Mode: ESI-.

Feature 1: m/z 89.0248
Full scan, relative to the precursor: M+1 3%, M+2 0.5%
**50-100%** 89.0247 [precursor]
**0-5%** 59.0140 [C2H3O2-], 71.0140 [C3H3O2-], 72.9932 [C2HO3-]
-> Tentatively Glyceraldehyde, O=CC(O)CO (C3H6O3, [M-H]-). Likely class: Organooxygen compounds. Observed at 555 s. CE 30.
Candidates for C3H6O3 [M-H]-, with the chance of each: Glyceraldehyde, O=CC(O)CO 0.60; 1,1-dihydroxypropan-2-one, CC(=O)C(O)O 0.04; other 0.36

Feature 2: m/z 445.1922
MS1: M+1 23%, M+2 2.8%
**50-100%** 445.1917 [precursor]
**5-20%** 68.0449, 79.9577, 80.9655 [HO3S-], 96.9603 [HO4S-]
**0-5%** 71.0521, 134.0344, 141.0943, 156.1013, 246.1945, 343.2458
-> C21H33O8S-; most likely C21H34O8S as [M-H]-. No structure assigned. This scan alone may not settle the call. Observed at 556 s. CE 30.

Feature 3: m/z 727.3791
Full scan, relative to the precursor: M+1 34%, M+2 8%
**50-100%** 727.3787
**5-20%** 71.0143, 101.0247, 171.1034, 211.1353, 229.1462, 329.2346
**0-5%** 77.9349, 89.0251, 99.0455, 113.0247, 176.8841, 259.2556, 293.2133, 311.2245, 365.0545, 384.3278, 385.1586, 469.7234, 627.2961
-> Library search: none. No formula scored well. Observed at 556 s. CE 30.

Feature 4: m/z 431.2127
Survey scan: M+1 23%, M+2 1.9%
**50-100%** 431.2120 [precursor]
**20-50%** 96.9603 [HO4S-]
**5-20%** 68.0778
**0-5%** 66.9281, 68.0818, 81.9035, 98.9556, 128.9437, 171.1638, 326.7741
-> Tentative composition C21H35O7S-. This scan alone may not settle the call. Observed at 558 s. CE 30.

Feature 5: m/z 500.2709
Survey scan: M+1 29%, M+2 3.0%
**50-100%** 500.2707 [precursor]
**0-5%** 61.9885, 112.1231, 123.8363, 165.0190 [C8H5O4-]
-> Tentative composition C25H42NO7S-. This scan alone may not settle the call. Observed at 558 s. CE 30.

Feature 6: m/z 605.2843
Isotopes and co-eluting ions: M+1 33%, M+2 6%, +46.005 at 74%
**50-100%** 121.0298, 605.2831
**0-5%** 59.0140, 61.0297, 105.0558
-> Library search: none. Ranked ion formulas (unconfirmed): C29H41N4O10- (87% of fragment height). Observed at 562 s. CE 30.

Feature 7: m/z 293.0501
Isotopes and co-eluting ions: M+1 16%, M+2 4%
**50-100%** 213.0930 [C14H13O2-], 293.0500 [precursor]
**5-20%** 79.9576
**0-5%** 213.1144, 214.0966
-> Tentative composition C14H13O5S-. Observed at 567 s. CE 30.

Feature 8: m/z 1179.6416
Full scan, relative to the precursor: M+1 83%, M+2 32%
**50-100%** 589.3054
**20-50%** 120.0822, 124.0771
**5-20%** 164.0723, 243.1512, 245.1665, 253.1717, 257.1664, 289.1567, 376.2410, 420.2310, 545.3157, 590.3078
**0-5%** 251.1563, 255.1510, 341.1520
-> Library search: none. No formula scored well. Observed at 568 s. CE 30.

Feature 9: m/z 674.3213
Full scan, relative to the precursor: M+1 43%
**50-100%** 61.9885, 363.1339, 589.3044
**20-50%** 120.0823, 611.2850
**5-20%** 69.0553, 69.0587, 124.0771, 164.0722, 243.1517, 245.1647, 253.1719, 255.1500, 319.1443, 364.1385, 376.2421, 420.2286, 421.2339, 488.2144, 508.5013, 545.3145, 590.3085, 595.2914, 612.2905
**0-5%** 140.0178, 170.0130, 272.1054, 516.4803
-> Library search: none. No formula scored well. Observed at 570 s. CE 30.

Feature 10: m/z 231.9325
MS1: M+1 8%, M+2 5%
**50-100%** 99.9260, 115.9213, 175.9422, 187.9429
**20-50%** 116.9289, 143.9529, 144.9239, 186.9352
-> Likely inorganic or metal-containing ion. Observed at 570 s. CE 30.

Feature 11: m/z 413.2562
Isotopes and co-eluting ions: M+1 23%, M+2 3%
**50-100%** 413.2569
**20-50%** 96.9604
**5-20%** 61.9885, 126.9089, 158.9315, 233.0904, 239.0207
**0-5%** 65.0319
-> Tentative composition C22H37O7-. This scan alone may not settle the call. Observed at 579 s. CE 30.

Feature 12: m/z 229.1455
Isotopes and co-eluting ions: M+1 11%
**50-100%** 129.0925 [C7H13O2-]
**20-50%** 167.1446 [C11H19O-]
**5-20%** 69.0791, 99.0820 [C6H11O-], 113.0977 [C7H13O-], 149.1341 [C11H17-]
**0-5%** 97.0664 [C6H9O-], 185.0666
-> A weak lead: FA 12:1;O2, C12H22O4, [M-H]-. Observed at 581 s. CE 30.

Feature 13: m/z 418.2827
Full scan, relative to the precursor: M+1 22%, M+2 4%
**50-100%** 372.2768 [C20H38NO5-]
**5-20%** 61.9885, 254.1782, 272.1874 [C14H26NO4-], 373.2780, 378.8462
-> Tentative composition C21H40NO7-. Observed at 582 s. CE 30.

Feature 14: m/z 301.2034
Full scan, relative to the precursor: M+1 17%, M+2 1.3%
**50-100%** 301.2030 [precursor]
**20-50%** 183.1030 [C10H15O3-]
**5-20%** 68.0936, 97.0659 [C6H9O-], 139.1130 [C9H15O-], 151.0042, 178.9991, 201.1139 [C10H17O4-]
**0-5%** 99.0815 [C6H11O-], 124.0768, 125.1680, 143.0715 [C7H11O3-], 155.1081 [C9H15O2-], 206.7902, 292.2988
-> A weak lead: FA 16:1;O3, C16H30O5, [M-H]-. Observed at 583 s. CE 30.

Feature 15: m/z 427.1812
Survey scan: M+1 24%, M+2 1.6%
**50-100%** 427.1808 [precursor]
**5-20%** 80.9655 [HO3S-], 96.9604 [HO4S-]
**0-5%** 63.9875, 79.0843, 79.9576, 80.9695, 220.0807, 257.9551, 353.4390
-> C21H31O7S-; most likely C21H32O7S as [M-H]-. No structure assigned. Likely class: Steroids and steroid derivatives. Observed at 583 s. CE 30.

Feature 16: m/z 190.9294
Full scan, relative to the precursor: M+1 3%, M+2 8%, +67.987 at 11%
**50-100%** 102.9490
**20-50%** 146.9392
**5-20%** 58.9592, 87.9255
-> Likely inorganic or metal-containing ion. Observed at 584 s. CE 30.

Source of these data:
MS platform: Thermo Scientific Q Exactive Plus
